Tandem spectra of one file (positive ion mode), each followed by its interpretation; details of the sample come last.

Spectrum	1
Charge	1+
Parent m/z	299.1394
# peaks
57.070(3),124.075(14) C7H10NO+,144.044(43) C9H6NO+,199.050(5) C11H7N2O2+,211.050(17) C12H7N2O2+ (loss of C5H12O),211.123(9) C14H15N2+ (loss of C3H4O3),
224.058(13) C13H8N2O2+•,225.065(4) C13H9N2O2+ (loss of C4H10O),239.118(7) C15H15N2O+ (loss of C2H4O2),267.113(100) C16H15N2O2+ (loss of CH4O),285.124(17) C16H17N2O3+ (loss of CH2)
Interpretation: Tentatively COC(=O)c1nc(CC(C)C)oc1-c1c[nH]c2ccccc12 (C17H18N2O3, [M+H]+). Observed at 9.3 min.
Candidates for C17H18N2O3 [M+H]+, with the chance of each: COC(=O)c1nc(CC(C)C)oc1-c1c[nH]c2ccccc12: 0.59; none of these: 0.41

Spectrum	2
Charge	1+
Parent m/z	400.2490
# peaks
69.070(16) C5H9+,81.070(23) C6H9+,93.070(13) C7H9+,95.085(23) C7H11+,98.060(100) C5H8NO+,99.063(20),
105.070(16) C8H9+,107.085(19) C8H11+,109.101(15) C8H13+,119.086(14) C9H11+,121.101(11) C9H13+,133.101(24) C10H13+,
145.101(16) C11H13+,146.105(12),147.117(13) C11H15+,154.086(12) C8H12NO2+,159.117(18) C12H15+,173.133(16) C13H17+
Interpretation: Best ion formula, uncertain: C24H34NO4+. Observed at 9.3 min.

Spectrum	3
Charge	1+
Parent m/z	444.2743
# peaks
81.069(18) C6H9+,93.069(14) C7H9+,95.049(16) C6H7O+,98.060(93) C5H8NO+,105.069(11) C8H9+,107.085(15) C8H11+,
110.096(18) C7H12N+,119.085(14) C9H11+,121.101(11) C9H13+,128.106(12) C7H14NO+,133.101(14) C10H13+,145.101(21) C11H13+,
154.086(29) C8H12NO2+,157.101(14) C12H13+,159.116(12) C12H15+,180.138(16) C11H18NO+,208.133(22) C12H18NO2+,444.274(100) C26H38NO5+ (precursor)
Interpretation: Tentatively CC(=O)OC(C)C=CC(=O)NC1CC(C)C(CC=C(C)C=CC2CC3(CCO2)CO3)OC1C or a related isomer (C26H39NO6, [M+H-H2O]+). Observed at 9.3 min.
Candidates, with the chance of each: CC(=O)OC(C)C=CC(=O)NC1CC(C)C(CC=C(C)C=CC2CC3(CCO2)CO3)OC1C as [M+H-H2O]+: 0.36; CC(=O)OC(C)C=CC(=O)NC1CC(C)C(CC=C(C)CCC2OCCC3(CO3)C2O)OC1C as [M+H-2H2O]+: 0.04; none of these: 0.60

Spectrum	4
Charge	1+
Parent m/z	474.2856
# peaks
93.070(16) C7H9+,98.060(100) C5H8NO+,110.097(39) C7H12N+,119.086(14) C9H11+,128.107(71) C7H14NO+,133.101(15) C10H13+,
145.102(32) C11H13+,154.087(87) C8H12NO2+,157.102(22) C12H13+,159.117(41) C12H15+,171.117(17) C13H15+,173.133(18) C13H17+,
180.139(24) C11H18NO+,199.149(15) C15H19+,208.134(16) C12H18NO2+,333.244(16) C24H31N+•,396.255(16),414.267(77)
Interpretation: Tentatively CC(=O)OC(C)C=CC(=O)NC1CC(C)C(CC=C(C)C=CC2OC(C)CC3(CO3)C2O)OC1C or a related isomer (C27H41NO7, [M+H-H2O]+). Observed at 9.2 min.
Candidates, with the chance of each: CC(=O)OC(C)C=CC(=O)NC1CC(C)C(CC=C(C)C=CC2OC(C)CC3(CO3)C2O)OC1C as [M+H-H2O]+: 0.11; CC(=O)OC(C)C=CC(=O)NC1CC(C)C(CC=C(C)C=CC2CC3(CO3)CC(C)(O)O2)OC1C as [M+H-H2O]+: 0.04; CC(=O)OC(C)C=CC(=O)NC1CC(C)C(CC=C(C)C=CC2CC3(C=C(C)O2)CO3)OC1C as [M+H]+ (in silico): 0.03; none of these: 0.82

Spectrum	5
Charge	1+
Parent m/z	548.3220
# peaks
93.070(5) C7H9+,98.060(28) C5H8NO+,107.085(5) C8H11+,110.096(11) C7H12N+,119.085(5) C9H11+,128.107(15) C7H14NO+,
145.101(7) C11H13+,154.086(27) C8H12NO2+,157.101(5) C12H13+,159.117(10) C12H15+,180.138(9) C11H18NO+,185.132(5) C14H17+,
208.133(9) C12H18NO2+,296.186(9) C16H26NO4+,300.196(6) C19H26NO2+,318.206(19) C19H28NO3+,442.259(16) C26H36NO5+,460.269(100) C26H38NO6+ (loss of C4H8O2)
Interpretation: Ion C30H46NO8+, likely [M+H]+ of C30H45NO8; structure open. Observed at 9.3 min.
Candidates, with the chance of each: Spliceostatin I, CCOCC1(O)CC(C=CC(C)=CCC2OC(C)C(NC(=O)C=CC(C)OC(C)=O)CC2C)OC(CC(=O)O)C1 as [M+H-H2O]+: 0.07; CC(C=CC1CC2(CO2)CC(CC(=O)O)O1)=CCC1OC(C)C(NC(=O)C=CC(C)OC(=O)C(C)C)CC1C as [M+H]+ (in silico): 0.04; none of these: 0.89

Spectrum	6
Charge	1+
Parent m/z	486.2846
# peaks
95.085(12) C7H11+,98.060(100) C5H8NO+,99.044(13) C5H7O2+,107.085(14) C8H11+,119.085(13) C9H11+,128.107(12) C7H14NO+,
145.101(16) C11H13+,154.086(33) C8H12NO2+,157.101(19) C12H13+,159.116(18) C12H15+,171.117(15) C13H15+,173.132(12) C13H17+,
185.132(13) C14H17+,197.132(12) C15H17+,209.132(12) C16H17+,382.274(29) C25H36NO2+,408.253(19) C26H34NO3+ (loss of C2H6O3),426.264(62) C26H36NO4+ (loss of C2H4O2)
Interpretation: Tentatively Spliceostatin B, C=C1CC(C=CC(C)=CCC2OC(C)C(NC(=O)C=CC(C)OC(C)=O)CC2C)OC(CC(=O)O)C1 or a related isomer (C28H41NO7, [M+H-H2O]+). Observed at 9.3 min.

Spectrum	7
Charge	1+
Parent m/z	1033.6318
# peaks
255.211(3),365.320(13) C27H41+,383.331(16) C27H43O+,401.342(13) C27H45O2+,463.287(100) C27H43O4S+,463.362(3),
481.298(41),527.279(6),528.281(6),529.283(5)
Interpretation: Ion C54H97O14S2+, likely [2M+H]+ of C27H48O7S; structure open. This ion alone may not settle the call. Observed at 9.3 min.

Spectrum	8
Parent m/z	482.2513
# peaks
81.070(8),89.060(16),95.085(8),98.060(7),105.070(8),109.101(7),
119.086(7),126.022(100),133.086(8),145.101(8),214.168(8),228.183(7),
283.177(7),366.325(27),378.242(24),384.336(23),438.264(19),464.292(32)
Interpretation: Composition C26H37NNaO6+; not identified further. A better scan would help confirm this. Some main peaks are unassigned, so the spectrum may be mixed. Observed at 9.3 min.

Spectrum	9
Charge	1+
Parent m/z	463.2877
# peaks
81.070(40) C6H9+,95.085(53) C7H11+,105.070(31) C8H9+,107.085(36) C8H11+,109.101(36) C8H13+,133.101(31) C10H13+,
145.101(48) C11H13+,147.117(42) C11H15+,159.116(38) C12H15+,161.132(31) C12H17+,213.164(61) C16H21+,227.179(34) C17H23+,
241.195(36) C18H25+,253.097(95),255.211(42) C19H27+,365.320(80) C27H41+ (loss of H2O4S),383.331(53) C27H43O+ (loss of SO3),463.286(100) C27H43O4S+ (precursor)
Interpretation: Ion C27H43O4S+, likely [M+H-2H2O]+ of C27H46O6S; structure open. Observed at 9.3 min.

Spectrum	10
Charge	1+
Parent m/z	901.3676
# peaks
195.062(24) C8H12NaO4+,213.073(5) C8H14NaO5+,281.100(59) C12H18NaO6+,299.110(10) C12H20NaO7+,367.136(50) C16H24NaO8+,385.147(11) C16H26NaO9+,
398.242(4),453.173(38) C20H30NaO10+,471.183(15) C20H32NaO11+,539.210(30) C24H36NaO12+,557.220(16) C24H38NaO13+,625.246(18) C28H42NaO14+,
643.257(9) C28H44NaO15+,711.282(12) C32H48NaO16+,729.292(7) C32H50NaO17+,797.318(8) C36H54NaO18+,815.326(5),901.366(100) C40H62NaO21+ (precursor)
Interpretation: [M+Na]+ of C40H62O21, probably CC(O)CC(=O)OC(C)CC(=O)OC(C)CC(=O)OC(C)CC(=O)OC(C)CC(=O)OC(C)CC(=O)OC(C)CC(=O)OC(C)CC(=O)OC(C)CC(=O)OC(C)CC(=O)O. Observed at 9.3 min.
Candidates for C40H62O21 [M+Na]+, with the chance of each: CC(O)CC(=O)OC(C)CC(=O)OC(C)CC(=O)OC(C)CC(=O)OC(C)CC(=O)OC(C)CC(=O)OC(C)CC(=O)OC(C)CC(=O)OC(C)CC(=O)OC(C)CC(=O)O: 0.76; none of these: 0.24

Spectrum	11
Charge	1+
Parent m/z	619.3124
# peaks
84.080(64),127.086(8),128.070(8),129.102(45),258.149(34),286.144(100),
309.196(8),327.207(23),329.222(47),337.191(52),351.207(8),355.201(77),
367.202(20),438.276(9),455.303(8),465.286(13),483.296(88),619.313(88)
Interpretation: Low-mass fragments fit 84.080 C5H10N+. Possible markers: 84.080 (lysine or pipecolate immonium). Formula candidates: C34H43N4O7+, score 0.09. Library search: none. Observed at 9.3 min.

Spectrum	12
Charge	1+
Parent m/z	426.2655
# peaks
70.065(11) C4H8N+,93.070(10) C7H9+,95.085(10) C7H11+,98.060(100) C5H8NO+,105.070(14) C8H9+,107.085(14) C8H11+,
109.101(12) C8H13+,119.086(12) C9H11+,157.101(12) C12H13+,159.117(13) C12H15+,169.101(10) C13H13+,171.117(13) C13H15+,
180.139(10) C11H18NO+,197.132(11) C15H17+,280.146(20) C19H20O2+•,281.149(35),382.276(16) C25H36NO2+ (loss of CO2),426.265(48) C26H36NO4+ (precursor)
Interpretation: Best ion formula, uncertain: C26H36NO4+. This ion alone may not settle the call. Observed at 9.3 min.

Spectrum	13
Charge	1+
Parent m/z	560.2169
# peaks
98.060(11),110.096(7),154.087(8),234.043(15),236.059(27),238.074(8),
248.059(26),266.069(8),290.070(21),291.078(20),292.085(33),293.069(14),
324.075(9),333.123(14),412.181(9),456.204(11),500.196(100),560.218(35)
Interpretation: Losses from the precursor: C2H4O2 to 500.196. Formula candidates: C25H38NO11S+, score 0.71. If C25H38NO11S+: assigned ions: 500.196 C23H34NO9S+, 456.204 C22H34NO7S+, 412.181 C16H30NO11+, 324.075 C11H18NO8S+, 293.069 C11H17O7S+, 292.085 C11H18NO6S+, 290.070 C11H16NO6S+, 266.069 C9H16NO6S+, 248.059 C9H14NO5S+, 238.074 C8H16NO5S+, 236.059 C8H14NO5S+, 234.043 C8H12NO5S+, 154.087 C8H12NO2+. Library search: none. Observed at 9.3 min.

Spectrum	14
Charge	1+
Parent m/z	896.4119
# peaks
155.070(100) C8H11O3+,173.081(9) C8H13O4+,191.091(4) C8H15O5+,241.107(18) C12H17O5+,259.118(26) C12H19O6+,277.128(4) C12H21O7+,
327.144(4) C16H23O7+,345.155(30) C16H25O8+,363.165(5) C16H27O9+,393.309(3),431.194(16) C23H29NO7+•,449.200(4),
517.231(8)
Interpretation: Tentatively CC(O)CC(=O)OC(C)CC(=O)OC(C)CC(=O)OC(C)CC(=O)OC(C)CC(=O)OC(C)CC(=O)OC(C)CC(=O)OC(C)CC(=O)OC(C)CC(=O)OC(C)CC(=O)O (C40H62O21, [M+NH4]+). Class: Carboxylic acids and derivatives. Observed at 9.3 min.
Candidates for C40H62O21 [M+NH4]+, with the chance of each: CC(O)CC(=O)OC(C)CC(=O)OC(C)CC(=O)OC(C)CC(=O)OC(C)CC(=O)OC(C)CC(=O)OC(C)CC(=O)OC(C)CC(=O)OC(C)CC(=O)OC(C)CC(=O)O: 0.70; none of these: 0.30

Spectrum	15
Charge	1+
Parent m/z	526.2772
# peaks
98.059(13) C5H8NO+,150.091(3) C9H12NO+,208.133(6) C12H18NO2+,308.198(8) C19H27NNaO+,334.213(4) C21H29NNaO+,352.224(5) C21H31NNaO2+,
378.240(39) C23H33NNaO2+,380.256(14) C23H35NNaO2+,396.214(44) C22H31NNaO4+,404.256(14) C25H35NNaO2+,422.266(23) C25H37NNaO3+,438.261(14) C25H37NNaO4+ (loss of C3H4O3),
440.277(5) C25H39NNaO4+ (loss of C3H2O3),444.273(11),464.276(4) C27H39NNaO4+ (loss of CH2O3),466.256(48) C26H37NNaO5+ (loss of C2H4O2),482.287(11) C27H41NNaO5+ (loss of CO2),526.276(100) C28H41NNaO7+ (precursor)
Interpretation: Tentatively Spliceostatin B, C=C1CC(C=CC(C)=CCC2OC(C)C(NC(=O)C=CC(C)OC(C)=O)CC2C)OC(CC(=O)O)C1 or a related isomer (C28H41NO7, [M+Na]+). Observed at 9.3 min.
Candidates for C28H41NO7 [M+Na]+, with the chance of each: Spliceostatin B, C=C1CC(C=CC(C)=CCC2OC(C)C(NC(=O)C=CC(C)OC(C)=O)CC2C)OC(CC(=O)O)C1: 0.12; CC(=O)OC(C)C=CC(=O)NC1CC(C)C(CC=C(C)C=CC2OC3(CC3)CC3(CO3)C2O)OC1C: 0.06; CC(=O)OC(C)C=CC(=O)NC1CC(C)C(CC=C(C)C=CC2CC3(CO3)CC(CC=O)O2)OC1C: 0.04; none of these: 0.78

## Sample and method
Species: Burkholderia
MS platform: Orbitrap ID-X
Method: Orbitrap ID-X LC-MS/MS
Extract: butanol
Medium: 2S4G
Project: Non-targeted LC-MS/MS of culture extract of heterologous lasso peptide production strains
